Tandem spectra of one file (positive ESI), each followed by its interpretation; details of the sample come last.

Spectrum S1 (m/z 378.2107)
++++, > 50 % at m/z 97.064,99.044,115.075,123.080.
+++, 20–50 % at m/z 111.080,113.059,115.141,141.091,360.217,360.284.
Best ion formula, uncertain: C17H32NO8+. A better scan would help confirm this. (p = 0.75). RT = 3.0 min.
Peak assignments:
  m/z 97.064 C6H9O+
  m/z 99.044 C5H7O2+
  m/z 111.080 C7H11O+
  m/z 113.059 C6H9O2+
  m/z 115.075 C6H11O2+
  m/z 123.080 C8H11O+
  m/z 141.091 C8H13O2+

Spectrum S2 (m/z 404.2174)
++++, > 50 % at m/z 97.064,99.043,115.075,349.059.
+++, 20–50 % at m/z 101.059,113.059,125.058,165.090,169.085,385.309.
Low-mass fragments fit 169.085 C9H13O3+, 115.075 C6H11O2+, 113.059 C6H9O2+, 99.043 C5H7O2+, 97.064 C6H9O+. RT = 4.6 min

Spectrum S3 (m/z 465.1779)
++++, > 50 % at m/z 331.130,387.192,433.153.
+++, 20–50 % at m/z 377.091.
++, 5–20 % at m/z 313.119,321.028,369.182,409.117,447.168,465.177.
Ranked ion formulas (unconfirmed): C20H35O8P2+ (score 0.78, explains 100%). If right, neutral C20H34O8P2, [M+H]+. Assuming C20H35O8P2+: fragment formulas: 447.168 C20H33O7P2+, 433.153 C19H31O7P2+, 409.117 C16H27O8P2+, 377.091 C15H23O7P2+, 369.182 C19H30O5P+, 321.028 C11H15O7P2+, 313.119 C15H22O5P+. Losses from the precursor: CH4O to 433.153, C4H8 to 409.117. RT = 3.8 min

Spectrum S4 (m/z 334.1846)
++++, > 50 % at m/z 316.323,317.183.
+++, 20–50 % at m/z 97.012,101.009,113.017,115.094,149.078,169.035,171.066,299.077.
The ion is C15H28NO7+. A better scan would help confirm this. Much of the strong signal is not assigned to this ion. RT = 4.8 min

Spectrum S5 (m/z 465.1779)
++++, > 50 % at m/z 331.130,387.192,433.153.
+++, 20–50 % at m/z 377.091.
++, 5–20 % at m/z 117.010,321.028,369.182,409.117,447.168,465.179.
Ranked ion formulas (unconfirmed): C20H35O8P2+ (score 0.82, explains 100%). If right, neutral C20H34O8P2, [M+H]+. Assuming C20H35O8P2+: peaks explained: 447.168 C20H33O7P2+, 433.153 C19H31O7P2+, 409.117 C16H27O8P2+, 377.091 C15H23O7P2+, 369.182 C19H30O5P+, 321.028 C11H15O7P2+. Losses from the precursor: CH4O to 433.153, C4H8 to 409.117. RT = 4.4 min

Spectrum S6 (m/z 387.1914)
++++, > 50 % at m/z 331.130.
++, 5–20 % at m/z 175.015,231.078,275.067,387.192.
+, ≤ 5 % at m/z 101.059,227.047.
Ranked ion formulas (unconfirmed): C19H32O6P+ (score 0.35, explains 100%). Losses from the precursor: C4H8 to 331.130. RT = 4.0 min

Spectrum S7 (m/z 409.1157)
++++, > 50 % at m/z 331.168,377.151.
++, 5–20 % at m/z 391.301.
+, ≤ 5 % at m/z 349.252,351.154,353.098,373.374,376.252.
Likely metal adduct ion. A better scan would help confirm this. (p = 0.79). RT = 4.3 min

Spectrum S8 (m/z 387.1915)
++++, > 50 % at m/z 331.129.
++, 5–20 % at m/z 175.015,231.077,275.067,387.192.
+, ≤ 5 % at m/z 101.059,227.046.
Ranked ion formulas (unconfirmed): C19H32O6P+ (score 0.22, explains 100%). Losses from the precursor: C4H8 to 331.129. RT = 3.8 min

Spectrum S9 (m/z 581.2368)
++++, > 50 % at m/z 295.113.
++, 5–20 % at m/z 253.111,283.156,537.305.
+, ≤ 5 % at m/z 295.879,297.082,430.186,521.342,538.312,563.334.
Best ion formula, uncertain: C33H33N4O6+. A better scan would help confirm this. RT = 3.2 min

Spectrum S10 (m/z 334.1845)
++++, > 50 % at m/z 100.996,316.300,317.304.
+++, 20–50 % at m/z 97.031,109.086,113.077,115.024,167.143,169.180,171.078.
The ion is C15H28NO7+. A better scan would help confirm this. Much of the strong signal is not assigned to this ion. RT = 3.4 min

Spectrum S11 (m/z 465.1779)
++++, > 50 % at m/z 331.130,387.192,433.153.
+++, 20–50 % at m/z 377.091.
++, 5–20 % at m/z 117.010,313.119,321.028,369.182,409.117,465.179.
Ranked ion formulas (unconfirmed): C20H35O8P2+ (score 0.79, explains 100%). If right, neutral C20H34O8P2, [M+H]+. Assuming C20H35O8P2+: assigned ions: 433.153 C19H31O7P2+, 409.117 C16H27O8P2+, 377.091 C15H23O7P2+, 369.182 C19H30O5P+, 321.028 C11H15O7P2+, 313.119 C15H22O5P+. Losses from the precursor: CH4O to 433.153, C4H8 to 409.117. RT = 4.3 min

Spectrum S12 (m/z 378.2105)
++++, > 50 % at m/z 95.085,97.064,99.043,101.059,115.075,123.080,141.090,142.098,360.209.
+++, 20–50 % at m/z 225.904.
Best ion formula, uncertain: C17H32NO8+. The call may need more than this one scan. (p = 0.67). RT = 3.4 min.
Peak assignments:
  m/z 95.085 C7H11+
  m/z 97.064 C6H9O+
  m/z 99.043 C5H7O2+
  m/z 101.059 C5H9O2+
  m/z 115.075 C6H11O2+
  m/z 123.080 C8H11O+
  m/z 141.090 C8H13O2+

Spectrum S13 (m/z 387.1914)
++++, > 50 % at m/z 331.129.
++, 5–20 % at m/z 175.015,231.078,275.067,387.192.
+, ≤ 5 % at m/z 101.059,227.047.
Ranked ion formulas (unconfirmed): C19H32O6P+ (score 0.40, explains 100%). Losses from the precursor: C4H8 to 331.129. RT = 4.4 min

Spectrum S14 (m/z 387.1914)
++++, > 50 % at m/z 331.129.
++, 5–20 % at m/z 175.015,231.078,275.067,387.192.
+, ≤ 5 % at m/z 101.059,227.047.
Best ion formula, uncertain: C21H32KO4+. Another ion of the same compound would help confirm this. (p = 0.53). RT = 4.3 min.
Peak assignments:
  m/z 175.015 C8H8KO2+
  m/z 231.078 C12H16KO2+
  m/z 275.067 C13H16KO4+
  m/z 331.129 C17H24KO4+
  m/z 387.192 C21H32KO4+ precursor

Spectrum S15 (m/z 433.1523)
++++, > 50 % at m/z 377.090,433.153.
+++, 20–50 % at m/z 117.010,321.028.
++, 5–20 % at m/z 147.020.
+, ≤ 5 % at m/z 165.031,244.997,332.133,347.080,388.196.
Best ion formula, uncertain: C19H31O7P2+. (p = 0.54). RT = 4.3 min.
Possible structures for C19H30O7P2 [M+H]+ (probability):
  CC(C)(C)c1ccc(OP2(=O)OCC3(COP(=O)(O)C3)CO2)c(C(C)(C)C)c1 (in silico), p=16%
  other, p=84%
Peak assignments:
  m/z 147.020 C5H8O3P+
  m/z 165.031 C5H10O4P+
  m/z 244.997 C5H11O7P2+
  m/z 321.028 C11H15O7P2+
  m/z 347.080 C14H21O6P2+
  m/z 377.090 C15H23O7P2+
  m/z 433.153 C19H31O7P2+ precursor

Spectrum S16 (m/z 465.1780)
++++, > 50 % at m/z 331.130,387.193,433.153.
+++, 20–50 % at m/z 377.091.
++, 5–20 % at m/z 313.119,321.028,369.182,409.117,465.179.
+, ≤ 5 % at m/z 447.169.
Ranked ion formulas (unconfirmed): C20H35O8P2+ (score 0.76, explains 100%). If right, neutral C20H34O8P2, [M+H]+. Assuming C20H35O8P2+: assigned ions: 447.169 C20H33O7P2+, 433.153 C19H31O7P2+, 409.117 C16H27O8P2+, 377.091 C15H23O7P2+, 369.182 C19H30O5P+, 321.028 C11H15O7P2+, 313.119 C15H22O5P+. Losses from the precursor: CH4O to 433.153, C4H8 to 409.117. RT = 4.0 min

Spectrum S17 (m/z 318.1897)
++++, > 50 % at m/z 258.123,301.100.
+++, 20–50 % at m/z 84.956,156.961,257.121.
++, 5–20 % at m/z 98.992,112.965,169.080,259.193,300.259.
The ion is C15H28NO6+. A better scan would help confirm this. Much of the strong signal is not assigned to this ion. RT = 3.4 min

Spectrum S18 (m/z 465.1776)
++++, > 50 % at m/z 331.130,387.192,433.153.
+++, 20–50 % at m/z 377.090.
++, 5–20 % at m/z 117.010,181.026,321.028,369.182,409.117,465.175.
Ranked ion formulas (unconfirmed): C20H35O8P2+ (score 0.82, explains 98%). If right, neutral C20H34O8P2, [M+H]+. Assuming C20H35O8P2+: peaks explained: 433.153 C19H31O7P2+, 409.117 C16H27O8P2+, 377.090 C15H23O7P2+, 369.182 C19H30O5P+, 321.028 C11H15O7P2+, 181.026 C5H10O5P+. Losses from the precursor: CH4O to 433.153, C4H8 to 409.117. RT = 3.5 min

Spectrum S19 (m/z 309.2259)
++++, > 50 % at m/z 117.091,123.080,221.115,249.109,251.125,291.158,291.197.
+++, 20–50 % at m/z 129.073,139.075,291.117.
Best ion formula, uncertain: C15H33O6+. A better scan would help confirm this. RT = 3.0 min

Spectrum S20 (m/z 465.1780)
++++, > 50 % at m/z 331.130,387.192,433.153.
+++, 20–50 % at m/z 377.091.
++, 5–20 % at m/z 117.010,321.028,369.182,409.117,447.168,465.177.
Ranked ion formulas (unconfirmed): C20H35O8P2+ (score 0.72, explains 100%). If right, neutral C20H34O8P2, [M+H]+. Assuming C20H35O8P2+: assigned ions: 447.168 C20H33O7P2+, 433.153 C19H31O7P2+, 409.117 C16H27O8P2+, 377.091 C15H23O7P2+, 369.182 C19H30O5P+, 321.028 C11H15O7P2+. Losses from the precursor: CH4O to 433.153, C4H8 to 409.117. RT = 3.6 min

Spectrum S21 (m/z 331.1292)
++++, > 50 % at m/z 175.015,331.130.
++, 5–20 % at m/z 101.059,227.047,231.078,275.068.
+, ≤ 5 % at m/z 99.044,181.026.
Best ion formula, uncertain: C15H24O6P+. (p = 0.50). RT = 4.4 min.
Possible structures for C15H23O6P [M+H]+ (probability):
  CCCCOP(=O)(OCC1(CO)COC1)Oc1ccccc1 (in silico), p=15%
  other, p=85%
Peak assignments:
  m/z 101.059 C5H9O2+
  m/z 175.015 C6H8O4P+
  m/z 227.047 C10H12O4P+
  m/z 231.078 C10H16O4P+
  m/z 275.068 C11H16O6P+
  m/z 331.130 C15H24O6P+ precursor

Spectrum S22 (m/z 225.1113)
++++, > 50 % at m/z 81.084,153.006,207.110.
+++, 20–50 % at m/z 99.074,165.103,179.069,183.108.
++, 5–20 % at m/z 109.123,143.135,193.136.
Best ion formula, uncertain: C12H17O4+. A better scan would help confirm this. Much of the strong signal is not assigned to this ion. RT = 3.7 min

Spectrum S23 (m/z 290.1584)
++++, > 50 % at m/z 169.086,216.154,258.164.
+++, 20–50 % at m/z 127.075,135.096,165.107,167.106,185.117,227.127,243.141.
Likely formula C13H20O6 ([M+NH4]+, ion C13H24NO6+). A better scan would help confirm this. (p = 0.86). RT = 3.5 min.
Possible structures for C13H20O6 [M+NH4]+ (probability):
  6,8-dioxotridecanedioic acid, O=C(O)CCCCC(=O)CC(=O)CCCCC(=O)O, p=4%
  CCC1CC(=O)OC(C)CC(=O)OC(C)CC(=O)O1, p=3%
  CC(C)(CC(=O)CC(=O)CC(C)(C)C(=O)O)C(=O)O (in silico), p=3%
  other, p=90%
Peak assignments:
  m/z 127.075 C7H11O2+
  m/z 167.106 C10H15O2+
  m/z 169.086 C9H13O3+
  m/z 185.117 C10H17O3+
  m/z 227.127 C12H19O4+

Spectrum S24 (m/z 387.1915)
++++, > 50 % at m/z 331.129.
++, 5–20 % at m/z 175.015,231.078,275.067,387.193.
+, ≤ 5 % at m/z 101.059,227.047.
Ranked ion formulas (unconfirmed): C19H32O6P+ (score 0.30, explains 95%). Losses from the precursor: C4H8 to 331.129. RT = 4.7 min

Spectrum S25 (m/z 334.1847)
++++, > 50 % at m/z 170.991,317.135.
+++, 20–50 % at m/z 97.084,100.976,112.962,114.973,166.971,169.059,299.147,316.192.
The ion is C15H28NO7+. A better scan would help confirm this. Much of the strong signal is not assigned to this ion. RT = 4.1 min

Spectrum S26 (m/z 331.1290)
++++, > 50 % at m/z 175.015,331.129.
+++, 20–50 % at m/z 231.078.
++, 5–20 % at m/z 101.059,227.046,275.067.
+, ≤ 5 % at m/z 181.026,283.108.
Best ion formula, uncertain: C15H24O6P+. (p = 0.50). RT = 4.3 min.
Possible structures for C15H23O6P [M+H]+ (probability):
  CCCCOP(=O)(OCC1(CO)COC1)Oc1ccccc1 (in silico), p=15%
  other, p=85%
Peak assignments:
  m/z 101.059 C5H9O2+
  m/z 175.015 C6H8O4P+
  m/z 227.046 C10H12O4P+
  m/z 231.078 C10H16O4P+
  m/z 275.067 C11H16O6P+
  m/z 331.129 C15H24O6P+ precursor

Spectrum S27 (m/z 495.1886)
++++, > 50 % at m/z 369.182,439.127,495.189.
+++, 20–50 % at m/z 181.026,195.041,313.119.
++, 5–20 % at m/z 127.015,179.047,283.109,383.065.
Ranked ion formulas (unconfirmed): C21H37O9P2+ (score 0.82, explains 100%). If right, neutral C21H36O9P2, [M+H]+. Assuming C21H37O9P2+: assigned ions: 439.127 C17H29O9P2+, 383.065 C13H21O9P2+, 369.182 C19H30O5P+, 313.119 C15H22O5P+, 283.109 C14H20O4P+, 195.041 C6H12O5P+, 181.026 C5H10O5P+, 179.047 C6H12O4P+, 127.015 C2H8O4P+. Losses from the precursor: C4H8 to 439.127. RT = 4.4 min

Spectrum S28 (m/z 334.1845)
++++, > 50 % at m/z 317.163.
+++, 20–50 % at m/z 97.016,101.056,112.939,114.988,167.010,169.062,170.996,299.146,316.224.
The ion is C15H28NO7+. A better scan would help confirm this. Much of the strong signal is not assigned to this ion. RT = 3.9 min

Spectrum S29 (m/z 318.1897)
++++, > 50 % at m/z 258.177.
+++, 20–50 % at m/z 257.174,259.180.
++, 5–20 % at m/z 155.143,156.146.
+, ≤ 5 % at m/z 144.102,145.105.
The ion is C15H28NO6+. A better scan would help confirm this. RT = 3.4 min

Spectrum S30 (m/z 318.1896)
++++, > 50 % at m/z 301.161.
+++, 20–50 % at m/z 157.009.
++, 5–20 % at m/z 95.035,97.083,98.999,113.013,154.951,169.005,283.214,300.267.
Best ion formula, uncertain: C15H28NO6+. A better scan would help confirm this. RT = 3.9 min

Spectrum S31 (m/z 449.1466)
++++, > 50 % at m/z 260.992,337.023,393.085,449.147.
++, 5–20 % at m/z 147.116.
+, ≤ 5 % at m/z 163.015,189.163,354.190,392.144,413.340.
Ranked ion formulas (unconfirmed): C19H31O8P2+ (score 0.50, explains 88%); C24H27NaO5P+ (score 0.22, explains 88%). If right, neutral C19H30O8P2, [M+H]+. Assuming C19H31O8P2+: fragment formulas: 393.085 C15H23O8P2+, 337.023 C11H15O8P2+, 260.992 C5H11O8P2+, 147.116 C11H15+. Losses from the precursor: C4H8 to 393.085. RT = 4.8 min

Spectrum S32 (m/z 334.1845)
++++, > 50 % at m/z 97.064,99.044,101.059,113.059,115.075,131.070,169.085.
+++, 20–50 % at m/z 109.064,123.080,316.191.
Likely formula C15H24O7 ([M+NH4]+, ion C15H28NO7+). A better scan would help confirm this. (p = 0.75). RT = 3.3 min.
Peak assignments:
  m/z 97.064 C6H9O+
  m/z 99.044 C5H7O2+
  m/z 101.059 C5H9O2+
  m/z 109.064 C7H9O+
  m/z 113.059 C6H9O2+
  m/z 115.075 C6H11O2+
  m/z 123.080 C8H11O+
  m/z 131.070 C6H11O3+
  m/z 169.085 C9H13O3+

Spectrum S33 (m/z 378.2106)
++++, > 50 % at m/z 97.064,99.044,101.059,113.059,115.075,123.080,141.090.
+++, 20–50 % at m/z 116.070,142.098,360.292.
Best ion formula, uncertain: C17H32NO8+. A better scan would help confirm this. (p = 0.89). RT = 4.9 min.
Peak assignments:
  m/z 97.064 C6H9O+
  m/z 99.044 C5H7O2+
  m/z 101.059 C5H9O2+
  m/z 113.059 C6H9O2+
  m/z 115.075 C6H11O2+
  m/z 116.070 C5H10NO2+
  m/z 123.080 C8H11O+
  m/z 141.090 C8H13O2+

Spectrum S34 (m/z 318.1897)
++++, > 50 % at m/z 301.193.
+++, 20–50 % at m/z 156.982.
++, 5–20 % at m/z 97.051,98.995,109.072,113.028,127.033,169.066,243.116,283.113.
The ion is C15H28NO6+. A better scan would help confirm this. Much of the strong signal is not assigned to this ion. RT = 3.6 min

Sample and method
Organism or sample type: Homo sapiens
Mass spectrometer: LTQ Velos ETD
Method: LC-MS/MS lipidomics positive mode
Material: blood plasma
Clinical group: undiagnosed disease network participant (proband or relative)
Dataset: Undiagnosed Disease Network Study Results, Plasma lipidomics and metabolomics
